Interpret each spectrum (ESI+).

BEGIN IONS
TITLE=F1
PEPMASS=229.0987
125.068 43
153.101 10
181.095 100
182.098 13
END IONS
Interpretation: Losses from the precursor: CH4S to 181.095. Main product ions: 181.095 C9H13N2O2+, 153.101 C8H13N2O+. [M+H]+ of C10H16N2O2S; a weak lead is cyclo(methionylpropyl), CSCCC1NC(=O)C2CCCN2C1=O or something close to it. (p = 0.60). RT 2.5 min.
Possible structures for C10H16N2O2S [M+H]+ (probability): cyclo(methionylpropyl), CSCCC1NC(=O)C2CCCN2C1=O (0.60); not listed (0.40)

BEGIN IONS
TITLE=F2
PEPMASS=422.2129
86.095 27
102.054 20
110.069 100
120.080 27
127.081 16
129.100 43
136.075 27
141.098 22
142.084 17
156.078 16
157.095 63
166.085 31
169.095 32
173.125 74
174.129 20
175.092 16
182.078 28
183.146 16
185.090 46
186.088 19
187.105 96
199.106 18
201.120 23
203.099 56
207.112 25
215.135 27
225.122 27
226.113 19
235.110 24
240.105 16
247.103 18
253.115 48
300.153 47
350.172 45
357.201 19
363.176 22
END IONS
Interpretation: Fragments with one fitting formula: 120.080 C8H10N+, 102.054 C4H8NO2+, 86.095 C5H12N+. Commonly read as 120.080 (phenylalanine immonium), 86.095 (leucine or isoleucine immonium), though other structures fit. RT 2.8 min.

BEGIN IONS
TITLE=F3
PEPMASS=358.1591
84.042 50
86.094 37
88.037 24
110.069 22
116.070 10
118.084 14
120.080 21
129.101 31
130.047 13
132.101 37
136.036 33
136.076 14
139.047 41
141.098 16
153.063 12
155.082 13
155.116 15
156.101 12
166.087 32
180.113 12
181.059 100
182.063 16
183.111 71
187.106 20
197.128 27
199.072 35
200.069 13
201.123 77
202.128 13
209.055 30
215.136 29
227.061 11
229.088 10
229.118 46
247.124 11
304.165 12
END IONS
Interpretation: Best ion formula, uncertain: C15H24N3O7+. This scan alone may not settle the call. (p = 0.72). RT 2.6 min.

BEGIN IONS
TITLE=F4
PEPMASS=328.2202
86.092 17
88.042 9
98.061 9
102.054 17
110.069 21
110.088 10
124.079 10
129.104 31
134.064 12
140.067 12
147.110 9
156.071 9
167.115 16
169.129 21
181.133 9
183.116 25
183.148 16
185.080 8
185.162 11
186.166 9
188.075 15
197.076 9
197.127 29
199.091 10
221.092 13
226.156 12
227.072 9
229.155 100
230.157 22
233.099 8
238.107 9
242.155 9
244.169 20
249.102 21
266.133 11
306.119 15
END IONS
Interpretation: Ion formula C16H30N3O4+; adduct and structure open. This scan alone may not settle the call. RT 2.7 min.

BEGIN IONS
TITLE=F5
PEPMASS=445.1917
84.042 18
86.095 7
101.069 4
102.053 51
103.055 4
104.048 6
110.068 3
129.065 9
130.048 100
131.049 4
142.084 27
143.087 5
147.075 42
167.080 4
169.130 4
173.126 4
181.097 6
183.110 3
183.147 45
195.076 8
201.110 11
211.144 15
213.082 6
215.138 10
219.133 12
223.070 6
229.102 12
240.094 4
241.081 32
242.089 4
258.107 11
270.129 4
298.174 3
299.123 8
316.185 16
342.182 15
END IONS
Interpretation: Fragments with one fitting formula: 147.075 C5H11N2O3+, 86.095 C5H12N+. RT 2.4 min.

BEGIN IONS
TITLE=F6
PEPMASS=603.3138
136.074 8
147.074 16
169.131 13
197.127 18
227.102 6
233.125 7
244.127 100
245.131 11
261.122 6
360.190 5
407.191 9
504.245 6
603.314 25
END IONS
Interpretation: Peaks explained: 504.245 C24H34N5O7+, 261.122 C14H17N2O3+, 244.127 C10H18N3O4+, 197.127 C10H17N2O2+. Likely CC(C)C(N)C(=O)N1CCCC1C(=O)NC(Cc1ccc(O)cc1)C(=O)N1CCCC1C(=O)NC(CCC(N)=O)C(=O)O or a close isomer (C29H42N6O8, [M+H]+). Class: Polypeptides. (p = 0.78). RT 2.7 min.
Possible structures for C29H42N6O8 [M+H]+ (probability): CC(C)C(N)C(=O)N1CCCC1C(=O)NC(Cc1ccc(O)cc1)C(=O)N1CCCC1C(=O)NC(CCC(N)=O)C(=O)O (0.78); not listed (0.22)

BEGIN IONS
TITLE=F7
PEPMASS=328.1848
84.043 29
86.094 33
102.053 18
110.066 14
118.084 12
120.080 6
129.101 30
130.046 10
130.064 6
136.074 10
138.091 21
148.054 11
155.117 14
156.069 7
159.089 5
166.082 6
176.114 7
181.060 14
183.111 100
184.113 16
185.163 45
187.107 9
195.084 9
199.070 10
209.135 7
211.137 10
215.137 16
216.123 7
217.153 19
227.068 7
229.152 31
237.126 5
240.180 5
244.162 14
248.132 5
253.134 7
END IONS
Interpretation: Main product ions: 229.152 C11H21N2O3+, 185.163 C10H21N2O+, 183.111 C9H15N2O2+. Best ion formula, uncertain: C15H26N3O5+. (p = 0.80). RT 2.8 min.

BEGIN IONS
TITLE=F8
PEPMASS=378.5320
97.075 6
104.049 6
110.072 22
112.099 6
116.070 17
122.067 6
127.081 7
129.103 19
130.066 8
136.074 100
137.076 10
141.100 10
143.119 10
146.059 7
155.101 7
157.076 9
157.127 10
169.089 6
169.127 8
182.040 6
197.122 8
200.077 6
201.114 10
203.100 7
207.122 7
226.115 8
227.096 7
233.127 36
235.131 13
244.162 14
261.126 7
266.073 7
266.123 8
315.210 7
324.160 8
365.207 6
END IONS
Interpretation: Fragments with one fitting formula: 130.066 C9H8N+, 116.070 C5H10NO2+, 104.049 C7H6N+. RT 2.4 min.

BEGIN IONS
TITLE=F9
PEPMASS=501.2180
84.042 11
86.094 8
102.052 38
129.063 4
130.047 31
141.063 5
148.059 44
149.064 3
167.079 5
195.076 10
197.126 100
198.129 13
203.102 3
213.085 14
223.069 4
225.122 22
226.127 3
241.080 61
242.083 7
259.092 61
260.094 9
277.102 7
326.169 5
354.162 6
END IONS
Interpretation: Fragment formulas: 241.080 C10H13N2O5+, 197.126 C10H17N2O2+. C21H33N4O10+; most likely C21H32N4O10 as [M+H]+. No structure assigned. (p = 0.89). RT 2.9 min.
Possible structures for C21H32N4O10 [M+H]+ (probability): CC(C)CC(NC(=O)C1CCC(=O)N1)C(=O)NC(CCC(=O)O)C(=O)NC(CCC(=O)O)C(=O)O (in silico) (0.08); CCC(C)C(NC(=O)C1CCC(=O)N1)C(=O)NC(CCC(=O)O)C(=O)NC(CCC(=O)O)C(=O)O (in silico) (0.07); not listed (0.85)

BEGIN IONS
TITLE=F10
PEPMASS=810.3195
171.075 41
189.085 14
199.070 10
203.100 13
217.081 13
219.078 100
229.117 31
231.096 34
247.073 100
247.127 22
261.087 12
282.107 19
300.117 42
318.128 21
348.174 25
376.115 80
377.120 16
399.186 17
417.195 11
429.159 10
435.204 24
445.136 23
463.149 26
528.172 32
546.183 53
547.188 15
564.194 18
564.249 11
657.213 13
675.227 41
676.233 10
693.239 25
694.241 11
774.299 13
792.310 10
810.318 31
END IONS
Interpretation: Losses from the precursor: 2 H2O to 774.299. RT 2.8 min.

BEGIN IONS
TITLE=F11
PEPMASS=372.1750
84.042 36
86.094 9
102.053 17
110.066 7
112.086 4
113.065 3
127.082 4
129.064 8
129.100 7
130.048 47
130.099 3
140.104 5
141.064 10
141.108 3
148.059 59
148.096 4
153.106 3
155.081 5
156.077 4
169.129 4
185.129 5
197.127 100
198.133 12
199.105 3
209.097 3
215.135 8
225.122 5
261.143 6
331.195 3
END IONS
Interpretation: C16H26N3O7+; most likely C16H25N3O7 as [M+H]+. No structure assigned. Class: Polypeptides. (p = 0.88). RT 2.3 min.
Possible structures (probability): CC(C)CC(NC(=O)C1CCC(=O)N1)C(=O)NC(CCC(=O)O)C(=O)O as [M+H]+ (in silico) (0.15); Glu-Leu-Glu, CC(C)CC(NC(=O)C(N)CCC(=O)O)C(=O)NC(CCC(=O)O)C(=O)O as [M+H-H2O]+ (0.10); not listed (0.75)

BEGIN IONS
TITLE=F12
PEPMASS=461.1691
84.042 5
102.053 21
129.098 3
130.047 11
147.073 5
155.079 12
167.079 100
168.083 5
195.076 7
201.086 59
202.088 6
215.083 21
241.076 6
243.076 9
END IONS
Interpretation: Fragment formulas: 201.086 C8H13N2O4+, 195.076 C9H11N2O3+, 167.079 C8H11N2O2+. Best ion formula, uncertain: C18H29N4O8S+. (p = 0.85). RT 2.3 min.

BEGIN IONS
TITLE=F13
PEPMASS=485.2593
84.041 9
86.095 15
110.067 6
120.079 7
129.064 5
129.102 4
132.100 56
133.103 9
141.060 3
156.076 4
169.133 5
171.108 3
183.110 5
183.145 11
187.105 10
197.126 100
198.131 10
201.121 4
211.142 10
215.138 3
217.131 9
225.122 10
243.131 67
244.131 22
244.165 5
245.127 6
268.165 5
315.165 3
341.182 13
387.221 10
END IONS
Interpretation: Ion formula C22H37N4O8+; adduct and structure open. This scan alone may not settle the call. (p = 0.96). RT 2.7 min.

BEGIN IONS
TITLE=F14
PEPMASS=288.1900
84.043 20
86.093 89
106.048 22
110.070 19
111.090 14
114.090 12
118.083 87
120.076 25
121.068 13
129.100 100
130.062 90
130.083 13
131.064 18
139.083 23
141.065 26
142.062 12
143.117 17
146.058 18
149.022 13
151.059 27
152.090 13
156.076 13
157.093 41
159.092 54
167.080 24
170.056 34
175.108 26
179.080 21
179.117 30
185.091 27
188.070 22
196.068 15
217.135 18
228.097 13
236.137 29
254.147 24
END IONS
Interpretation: C13H26N3O4+; most likely C13H25N3O4 as [M+H]+. No structure assigned. This scan alone may not settle the call. (p = 0.83). RT 2.3 min.
Possible structures for C13H25N3O4 [M+H]+ (probability): Leu-Gly-Val, CC(C)CC(N)C(=O)NCC(=O)NC(C(=O)O)C(C)C (0.16); Ile-Gly-Val, CCC(C)C(N)C(=O)NCC(=O)NC(C(=O)O)C(C)C (0.06); Gly-Ile-Val, CCC(C)C(NC(=O)CN)C(=O)NC(C(=O)O)C(C)C (0.06); Gly-Leu-Val, CC(C)CC(NC(=O)CN)C(=O)NC(C(=O)O)C(C)C (0.04); not listed (0.68)

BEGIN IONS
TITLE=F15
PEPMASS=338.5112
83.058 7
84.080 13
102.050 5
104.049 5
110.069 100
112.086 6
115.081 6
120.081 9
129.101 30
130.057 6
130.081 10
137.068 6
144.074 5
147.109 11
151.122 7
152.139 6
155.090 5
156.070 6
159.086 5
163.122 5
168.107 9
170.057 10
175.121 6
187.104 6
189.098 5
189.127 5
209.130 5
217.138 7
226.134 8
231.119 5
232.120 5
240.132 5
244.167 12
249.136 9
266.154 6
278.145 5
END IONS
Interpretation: Fragments with one fitting formula: 120.081 C8H10N+, 104.049 C7H6N+, 84.080 C5H10N+. RT 2.7 min.

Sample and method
Organism or sample type: Staphylococcus aureus
Instrument: impact
Medium: CA-MHB
Time: 3.5 h
Method: positive polarity, MS2
Strain: LAC
Dataset: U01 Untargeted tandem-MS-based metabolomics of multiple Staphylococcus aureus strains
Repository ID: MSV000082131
